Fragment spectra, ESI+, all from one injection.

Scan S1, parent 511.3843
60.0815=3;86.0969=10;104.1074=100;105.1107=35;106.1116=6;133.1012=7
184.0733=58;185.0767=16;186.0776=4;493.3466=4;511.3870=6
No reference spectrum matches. No confident formula. Fragments with one fitting formula: 133.1012 C10H13+, 104.1074 C5H14NO+, 86.0969 C5H12N+. It comes off at 15.0 min.

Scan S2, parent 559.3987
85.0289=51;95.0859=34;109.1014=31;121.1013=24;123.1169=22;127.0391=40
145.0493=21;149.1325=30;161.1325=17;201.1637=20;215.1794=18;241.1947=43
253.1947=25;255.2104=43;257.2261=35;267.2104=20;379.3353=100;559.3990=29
Composition C34H55O6+; not identified further. Likely class: Steroids and steroid derivatives. Confidence 0.93. It comes off at 15.1 min.
Fragment ions: 85.0289 C4H5O2+ | 95.0859 C7H11+ | 109.1014 C8H13+ | 121.1013 C9H13+ | 123.1169 C9H15+ | 127.0391 C6H7O3+ | 145.0493 C6H9O4+ | 149.1325 C11H17+ | 161.1325 C12H17+ | 201.1637 C15H21+ | 215.1794 C16H23+ | 241.1947 C18H25+ | 253.1947 C19H25+ | 255.2104 C19H27+ | 257.2261 C19H29+ | 267.2104 C20H27+ | 559.3990 precursor

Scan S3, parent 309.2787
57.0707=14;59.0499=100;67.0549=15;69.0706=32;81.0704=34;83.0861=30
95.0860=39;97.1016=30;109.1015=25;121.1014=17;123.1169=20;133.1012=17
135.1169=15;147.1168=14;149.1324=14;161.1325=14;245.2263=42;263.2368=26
Probably FA 18:2 ethyl ester, C20H36O2, as [M+H]+. Confidence 0.82. It comes off at 15.2 min.
Fragment ions: 57.0707 C4H9+ | 59.0499 C3H7O+ | 67.0549 C5H7+ | 69.0706 C5H9+ | 81.0704 C6H9+ | 83.0861 C6H11+ | 95.0860 C7H11+ | 97.1016 C7H13+ | 109.1015 C8H13+ | 121.1014 C9H13+ | 123.1169 C9H15+ | 133.1012 C10H13+ | 135.1169 C10H15+ | 147.1168 C11H15+ | 149.1324 C11H17+ | 161.1325 C12H17+ | 245.2263 C18H29+ loss of C2H8O2 | 263.2368 C18H31O+ loss of C2H6O

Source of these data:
Species named by the depositors: Bathymodiolus antarcticus|1684310
MS platform: Q Exactive
Preparation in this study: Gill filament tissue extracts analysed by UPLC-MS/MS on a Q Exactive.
Sample: material: gill filament
Title: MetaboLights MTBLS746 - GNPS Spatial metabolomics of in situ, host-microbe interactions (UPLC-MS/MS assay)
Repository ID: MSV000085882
